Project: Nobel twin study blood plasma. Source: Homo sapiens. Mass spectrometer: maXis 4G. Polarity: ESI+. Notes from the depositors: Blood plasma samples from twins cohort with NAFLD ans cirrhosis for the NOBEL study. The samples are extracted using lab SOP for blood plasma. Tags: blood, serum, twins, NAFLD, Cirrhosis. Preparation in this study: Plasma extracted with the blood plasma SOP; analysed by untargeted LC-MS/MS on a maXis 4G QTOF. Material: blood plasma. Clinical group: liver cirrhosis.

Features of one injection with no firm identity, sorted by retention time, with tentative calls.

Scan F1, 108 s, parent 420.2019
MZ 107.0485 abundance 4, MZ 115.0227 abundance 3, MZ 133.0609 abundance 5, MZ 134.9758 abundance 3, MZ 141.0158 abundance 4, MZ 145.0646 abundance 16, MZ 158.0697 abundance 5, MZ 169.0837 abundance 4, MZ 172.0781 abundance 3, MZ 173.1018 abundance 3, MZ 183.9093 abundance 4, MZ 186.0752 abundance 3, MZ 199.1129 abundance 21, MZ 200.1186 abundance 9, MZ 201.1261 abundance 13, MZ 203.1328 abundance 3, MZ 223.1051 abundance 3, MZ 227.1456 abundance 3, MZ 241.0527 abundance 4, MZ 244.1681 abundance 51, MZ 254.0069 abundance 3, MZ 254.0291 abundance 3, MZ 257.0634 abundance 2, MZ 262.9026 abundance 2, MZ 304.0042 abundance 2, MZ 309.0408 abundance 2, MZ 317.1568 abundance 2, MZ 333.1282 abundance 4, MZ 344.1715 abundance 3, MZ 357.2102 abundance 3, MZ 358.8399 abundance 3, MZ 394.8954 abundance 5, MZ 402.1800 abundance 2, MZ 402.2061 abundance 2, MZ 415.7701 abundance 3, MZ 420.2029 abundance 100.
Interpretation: Likely formula C22H29NO7 ([M+H]+, ion C22H30NO7+). Confidence 0.83.
Possible structures for C22H29NO7 [M+H]+ (probability): O=C(O)C1OC(Oc2ccc3c(c2)C24CCCCC2C(C3)NCC4)C(O)C(O)C1O 0.48 | O=C(O)C1OC(Oc2ccc3c(c2)C24CCNC(CC2)CC4CC3)C(O)C(O)C1O 0.06 | other 0.46
Peak formulas, by exact mass: 420.2029: C22H30NO7+ (precursor) | 254.0291: C10H8NO7+ loss of C12H22 | 244.1681: C16H22NO+ loss of C6H8O6 | 201.1261: C14H17O+ | 186.0752: C8H12NO4+ | 145.0646: C10H9O+ | 107.0485: C7H7O+

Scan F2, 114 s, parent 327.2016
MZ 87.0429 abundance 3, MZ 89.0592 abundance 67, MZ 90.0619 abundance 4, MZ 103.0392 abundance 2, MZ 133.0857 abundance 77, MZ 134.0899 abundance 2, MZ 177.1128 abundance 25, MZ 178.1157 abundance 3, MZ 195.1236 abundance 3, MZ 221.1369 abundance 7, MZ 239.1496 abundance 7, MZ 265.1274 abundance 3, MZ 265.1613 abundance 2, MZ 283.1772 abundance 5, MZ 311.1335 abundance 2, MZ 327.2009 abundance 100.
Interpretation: [M+H]+ of C14H30O8; best candidate, uncertain: heptaethylene glycol, OCCOCCOCCOCCOCCOCCOCCO. Class: Organooxygen compounds. Confidence 0.56.
Possible structures for C14H30O8 [M+H]+ (probability): heptaethylene glycol, OCCOCCOCCOCCOCCOCCOCCO 0.56 | other 0.44
Peak formulas, by exact mass: 327.2009: C14H31O8+ (precursor) | 265.1274: C11H21O7+ loss of C3H10O | 221.1369: C10H21O5+ loss of C4H10O3 | 133.0857: C6H13O3+ loss of C8H18O5 | 89.0592: C4H9O2+ | 87.0429: C4H7O2+

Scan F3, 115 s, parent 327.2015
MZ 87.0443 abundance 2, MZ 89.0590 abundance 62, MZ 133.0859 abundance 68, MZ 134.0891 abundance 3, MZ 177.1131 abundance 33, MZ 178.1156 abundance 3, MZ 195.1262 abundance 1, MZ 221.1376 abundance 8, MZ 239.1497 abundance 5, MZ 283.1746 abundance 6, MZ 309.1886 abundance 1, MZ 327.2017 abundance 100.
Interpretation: [M+H]+ of C14H30O8; best candidate, uncertain: heptaethylene glycol, OCCOCCOCCOCCOCCOCCOCCO. Confidence 0.56.
Possible structures for C14H30O8 [M+H]+ (probability): heptaethylene glycol, OCCOCCOCCOCCOCCOCCOCCO 0.56 | other 0.44
Peak formulas, by exact mass: 327.2017: C14H31O8+ (precursor) | 283.1746: C12H27O7+ loss of C2H4O | 221.1376: C10H21O5+ loss of C4H10O3 | 133.0859: C6H13O3+ loss of C8H18O5 | 89.0590: C4H9O2+

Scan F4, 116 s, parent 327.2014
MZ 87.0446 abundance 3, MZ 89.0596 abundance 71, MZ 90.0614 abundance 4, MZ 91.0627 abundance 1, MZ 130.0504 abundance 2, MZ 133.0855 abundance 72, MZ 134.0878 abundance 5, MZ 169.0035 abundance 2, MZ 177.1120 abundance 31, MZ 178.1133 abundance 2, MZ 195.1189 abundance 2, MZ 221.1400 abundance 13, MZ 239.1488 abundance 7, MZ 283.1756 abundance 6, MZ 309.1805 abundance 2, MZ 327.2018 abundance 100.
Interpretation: [M+H]+ of C14H30O8; best candidate, uncertain: heptaethylene glycol, OCCOCCOCCOCCOCCOCCOCCO. Class: Organooxygen compounds. Confidence 0.56.
Possible structures for C14H30O8 [M+H]+ (probability): heptaethylene glycol, OCCOCCOCCOCCOCCOCCOCCO 0.56 | other 0.44
Peak formulas, by exact mass: 327.2018: C14H31O8+ (precursor) | 239.1488: C10H23O6+ loss of C4H8O2 | 177.1120: C8H17O4+ loss of C6H14O4 | 133.0855: C6H13O3+ loss of C8H18O5 | 89.0596: C4H9O2+

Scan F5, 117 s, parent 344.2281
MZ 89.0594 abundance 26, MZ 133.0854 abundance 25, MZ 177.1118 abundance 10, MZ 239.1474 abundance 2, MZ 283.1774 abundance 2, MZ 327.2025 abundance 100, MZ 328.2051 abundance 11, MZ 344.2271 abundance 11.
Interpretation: Best ion formula, uncertain: C14H34NO8+. This ion alone may not settle the call.

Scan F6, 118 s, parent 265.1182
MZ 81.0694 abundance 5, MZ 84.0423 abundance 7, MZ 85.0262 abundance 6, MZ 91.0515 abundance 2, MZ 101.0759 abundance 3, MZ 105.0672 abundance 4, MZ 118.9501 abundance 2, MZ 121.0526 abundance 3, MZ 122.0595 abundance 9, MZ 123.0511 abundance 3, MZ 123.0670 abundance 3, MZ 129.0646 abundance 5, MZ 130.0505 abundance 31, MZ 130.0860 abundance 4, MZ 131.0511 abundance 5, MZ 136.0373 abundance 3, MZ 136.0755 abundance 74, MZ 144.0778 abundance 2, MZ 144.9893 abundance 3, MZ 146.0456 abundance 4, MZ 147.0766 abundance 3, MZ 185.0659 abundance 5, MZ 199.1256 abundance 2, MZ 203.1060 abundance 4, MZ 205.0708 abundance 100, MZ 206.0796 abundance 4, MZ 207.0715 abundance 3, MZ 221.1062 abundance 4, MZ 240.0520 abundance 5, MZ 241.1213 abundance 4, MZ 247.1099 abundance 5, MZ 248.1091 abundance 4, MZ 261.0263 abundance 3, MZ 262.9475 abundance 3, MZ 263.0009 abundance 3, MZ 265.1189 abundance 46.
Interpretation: Likely formula C13H16N2O4 ([M+H]+, ion C13H17N2O4+). Confidence 0.86.
Possible structures for C13H16N2O4 [M+H]+ (probability): Phenylacetylglutamine, NC(=O)CCC(NC(=O)Cc1ccccc1)C(=O)O 0.15 | other 0.85
Peak formulas, by exact mass: 265.1189: C13H17N2O4+ (precursor) | 136.0755: C8H10NO+ loss of C5H7NO3 | 130.0505: C5H8NO3+ loss of C8H9NO | 129.0646: C5H9N2O2+ loss of C8H8O2 | 122.0595: C7H8NO+ loss of C6H9NO3 | 81.0694: C6H9+ loss of C7H8N2O4

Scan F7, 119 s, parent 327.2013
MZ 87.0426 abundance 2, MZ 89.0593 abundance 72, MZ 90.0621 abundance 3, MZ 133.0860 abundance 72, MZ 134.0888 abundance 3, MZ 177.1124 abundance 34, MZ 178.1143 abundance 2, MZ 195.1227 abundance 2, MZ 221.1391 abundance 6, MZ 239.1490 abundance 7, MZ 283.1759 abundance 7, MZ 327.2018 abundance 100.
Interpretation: [M+H]+ of C14H30O8; best candidate, uncertain: heptaethylene glycol, OCCOCCOCCOCCOCCOCCOCCO. Confidence 0.56.
Possible structures for C14H30O8 [M+H]+ (probability): heptaethylene glycol, OCCOCCOCCOCCOCCOCCOCCO 0.56 | other 0.44
Peak formulas, by exact mass: 327.2018: C14H31O8+ (precursor) | 239.1490: C10H23O6+ loss of C4H8O2 | 177.1124: C8H17O4+ loss of C6H14O4 | 133.0860: C6H13O3+ loss of C8H18O5 | 89.0593: C4H9O2+

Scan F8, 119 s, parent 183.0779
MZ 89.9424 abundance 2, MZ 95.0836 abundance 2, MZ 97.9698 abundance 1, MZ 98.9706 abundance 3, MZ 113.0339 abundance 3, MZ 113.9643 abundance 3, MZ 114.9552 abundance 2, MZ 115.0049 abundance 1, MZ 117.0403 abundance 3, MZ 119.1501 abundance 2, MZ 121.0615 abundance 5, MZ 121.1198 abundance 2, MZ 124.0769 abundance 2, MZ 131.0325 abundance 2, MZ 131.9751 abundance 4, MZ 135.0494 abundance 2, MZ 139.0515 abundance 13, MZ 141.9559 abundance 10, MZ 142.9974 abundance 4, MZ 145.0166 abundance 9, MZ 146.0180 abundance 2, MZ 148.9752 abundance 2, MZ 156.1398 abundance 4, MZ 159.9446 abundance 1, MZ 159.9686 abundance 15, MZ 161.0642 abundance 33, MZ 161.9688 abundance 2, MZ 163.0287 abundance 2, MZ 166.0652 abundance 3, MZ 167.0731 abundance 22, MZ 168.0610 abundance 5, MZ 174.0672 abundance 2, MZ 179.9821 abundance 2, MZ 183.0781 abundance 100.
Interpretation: Best ion formula, uncertain: C11H12NaO+. This ion alone may not settle the call.

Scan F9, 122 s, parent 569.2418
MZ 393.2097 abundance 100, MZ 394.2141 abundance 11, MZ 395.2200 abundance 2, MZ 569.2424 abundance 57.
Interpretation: Likely formula C22H42O15 ([M+Na]+, ion C22H42NaO15+). Confidence 0.83.
Possible structures for C22H42O15 [M+Na]+ (probability): O=C(O)C1OC(OCCOCCOCCOCCOCCOCCOCCOCCO)C(O)C(O)C1O (in silico) 0.15 | other 0.85
Peak formulas, by exact mass: 569.2424: C22H42NaO15+ (precursor) | 393.2097: C16H34NaO9+ loss of C6H8O6

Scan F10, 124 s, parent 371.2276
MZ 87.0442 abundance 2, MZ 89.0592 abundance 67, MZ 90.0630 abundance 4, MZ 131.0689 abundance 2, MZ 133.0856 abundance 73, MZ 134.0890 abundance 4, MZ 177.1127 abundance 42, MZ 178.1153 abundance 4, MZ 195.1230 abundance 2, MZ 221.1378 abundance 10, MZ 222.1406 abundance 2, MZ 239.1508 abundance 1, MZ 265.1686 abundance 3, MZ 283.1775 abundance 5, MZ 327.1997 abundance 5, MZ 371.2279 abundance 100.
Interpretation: The ion is C16H35O9+. A better scan would help confirm this. Confidence 0.97.
Peak formulas, by exact mass: 371.2279: C16H35O9+ (precursor) | 327.1997: C14H31O8+ loss of C2H4O | 221.1378: C10H21O5+ loss of C6H14O4 | 177.1127: C8H17O4+ loss of C8H18O5 | 133.0856: C6H13O3+ | 89.0592: C4H9O2+

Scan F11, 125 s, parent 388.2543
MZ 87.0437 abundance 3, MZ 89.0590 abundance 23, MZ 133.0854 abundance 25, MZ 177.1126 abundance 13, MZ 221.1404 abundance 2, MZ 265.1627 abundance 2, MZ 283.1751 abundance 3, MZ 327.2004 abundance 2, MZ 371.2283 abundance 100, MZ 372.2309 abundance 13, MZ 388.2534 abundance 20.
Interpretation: The ion is C16H38NO9+.

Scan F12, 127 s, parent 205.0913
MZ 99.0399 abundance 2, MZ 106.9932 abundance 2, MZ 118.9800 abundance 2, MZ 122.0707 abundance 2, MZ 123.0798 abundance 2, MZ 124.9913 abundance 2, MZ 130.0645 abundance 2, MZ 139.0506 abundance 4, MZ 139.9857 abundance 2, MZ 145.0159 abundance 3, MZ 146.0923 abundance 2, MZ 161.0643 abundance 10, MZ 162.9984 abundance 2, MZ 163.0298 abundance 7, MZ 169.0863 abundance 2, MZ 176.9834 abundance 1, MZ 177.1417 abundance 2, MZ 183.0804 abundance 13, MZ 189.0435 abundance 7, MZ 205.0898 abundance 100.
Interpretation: By mass alone: 146.0923 C5H12N3O2+, 130.0645 C9H8N+.

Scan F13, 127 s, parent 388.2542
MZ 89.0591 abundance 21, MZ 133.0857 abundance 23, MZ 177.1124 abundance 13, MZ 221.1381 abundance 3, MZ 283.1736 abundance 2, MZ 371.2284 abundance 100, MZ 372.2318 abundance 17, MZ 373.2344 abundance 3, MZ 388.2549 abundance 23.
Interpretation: The ion is C16H38NO9+.

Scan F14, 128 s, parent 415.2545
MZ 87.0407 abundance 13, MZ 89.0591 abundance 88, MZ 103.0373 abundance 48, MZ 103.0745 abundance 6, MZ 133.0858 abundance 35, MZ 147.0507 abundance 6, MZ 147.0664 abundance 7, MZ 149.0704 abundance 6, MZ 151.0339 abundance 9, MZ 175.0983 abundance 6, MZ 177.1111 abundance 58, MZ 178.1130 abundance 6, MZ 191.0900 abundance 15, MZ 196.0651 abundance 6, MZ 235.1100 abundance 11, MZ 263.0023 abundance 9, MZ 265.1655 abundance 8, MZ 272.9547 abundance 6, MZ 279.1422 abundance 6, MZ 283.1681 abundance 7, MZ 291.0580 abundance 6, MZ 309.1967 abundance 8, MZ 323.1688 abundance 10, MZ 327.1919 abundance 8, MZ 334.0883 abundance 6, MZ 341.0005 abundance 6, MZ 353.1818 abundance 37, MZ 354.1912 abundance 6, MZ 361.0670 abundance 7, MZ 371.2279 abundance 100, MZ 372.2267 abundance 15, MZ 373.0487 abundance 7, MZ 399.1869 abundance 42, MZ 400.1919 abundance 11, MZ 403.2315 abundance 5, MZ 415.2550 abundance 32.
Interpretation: Best ion formula, uncertain: C18H39O10+.

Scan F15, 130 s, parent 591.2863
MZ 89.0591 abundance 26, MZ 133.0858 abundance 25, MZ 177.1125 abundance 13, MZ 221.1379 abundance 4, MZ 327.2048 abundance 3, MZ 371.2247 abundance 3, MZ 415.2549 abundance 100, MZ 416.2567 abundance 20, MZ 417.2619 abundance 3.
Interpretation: By mass alone: 133.0858 C6H13O3+, 89.0591 C4H9O2+.
